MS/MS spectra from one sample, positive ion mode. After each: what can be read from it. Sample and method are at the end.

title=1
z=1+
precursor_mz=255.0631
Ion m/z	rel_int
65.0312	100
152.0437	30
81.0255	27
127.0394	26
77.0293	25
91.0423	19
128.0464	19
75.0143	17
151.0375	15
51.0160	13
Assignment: Best ion formula, uncertain: C15H11O4+. This scan alone may not settle the call. Much of the strong signal is not assigned to this ion. Retention 1.4 min.

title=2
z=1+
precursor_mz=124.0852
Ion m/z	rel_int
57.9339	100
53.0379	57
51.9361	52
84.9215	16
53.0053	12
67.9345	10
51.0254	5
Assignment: Likely inorganic or metal-containing ion. This scan alone may not settle the call. Confidence 0.76. Retention 1.5 min.

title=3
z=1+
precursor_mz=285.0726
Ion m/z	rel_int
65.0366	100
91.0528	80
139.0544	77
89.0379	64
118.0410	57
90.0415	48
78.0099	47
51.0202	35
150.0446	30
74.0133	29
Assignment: Likely formula C16H12O5 ([M+H]+, ion C16H13O5+). Much of the strong signal is not assigned to this ion. Retention 1.5 min.

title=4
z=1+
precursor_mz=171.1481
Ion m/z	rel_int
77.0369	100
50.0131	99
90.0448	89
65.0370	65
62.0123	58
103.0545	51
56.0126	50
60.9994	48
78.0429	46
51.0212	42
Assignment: Best ion formula, uncertain: C9H19N2O+. This scan alone may not settle the call. Much of the strong signal is not assigned to this ion. Retention 1.6 min.

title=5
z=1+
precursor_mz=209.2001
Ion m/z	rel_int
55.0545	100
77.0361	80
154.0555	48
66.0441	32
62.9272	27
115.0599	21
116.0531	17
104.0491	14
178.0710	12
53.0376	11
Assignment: Best ion formula, uncertain: C13H25N2+. This scan alone may not settle the call. Much of the strong signal is not assigned to this ion. Retention 1.6 min.

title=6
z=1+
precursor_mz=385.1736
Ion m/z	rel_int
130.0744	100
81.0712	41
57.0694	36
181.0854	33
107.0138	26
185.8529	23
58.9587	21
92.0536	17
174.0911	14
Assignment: Best ion formula, uncertain: C21H25N2O5+. Another ion of the same compound would help confirm this. Confidence 0.62. Retention 1.5 min.
Annotated peaks: 57.0694: C4H9+ | 81.0712: C6H9+ | 174.0911: C11H12NO+ | 181.0854: C10H13O3+

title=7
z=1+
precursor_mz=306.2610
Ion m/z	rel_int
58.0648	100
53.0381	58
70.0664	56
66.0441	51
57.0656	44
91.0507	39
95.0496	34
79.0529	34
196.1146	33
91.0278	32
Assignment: Likely formula C16H35NO4 ([M+H]+, ion C16H36NO4+). This scan alone may not settle the call. Confidence 0.74. Retention 1.4 min.
Annotated peaks: 53.0381: C4H5+ | 58.0648: C3H8N+ | 70.0664: C4H8N+ | 79.0529: C6H7+ | 95.0496: C6H7O+

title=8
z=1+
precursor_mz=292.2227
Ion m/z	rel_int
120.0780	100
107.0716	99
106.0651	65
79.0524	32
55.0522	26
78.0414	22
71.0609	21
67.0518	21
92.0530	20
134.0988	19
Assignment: Low-mass fragments fit 71.0609 C3H7N2+. No confident formula. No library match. Retention 1.6 min.

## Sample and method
Organism: Antarctic bacteria
Mass spectrometer: Agilent QTOF
Study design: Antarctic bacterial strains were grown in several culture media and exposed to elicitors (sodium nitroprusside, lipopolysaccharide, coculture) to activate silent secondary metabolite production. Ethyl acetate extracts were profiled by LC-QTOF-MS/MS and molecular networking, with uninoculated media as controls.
This injection: medium: ISP4
Project: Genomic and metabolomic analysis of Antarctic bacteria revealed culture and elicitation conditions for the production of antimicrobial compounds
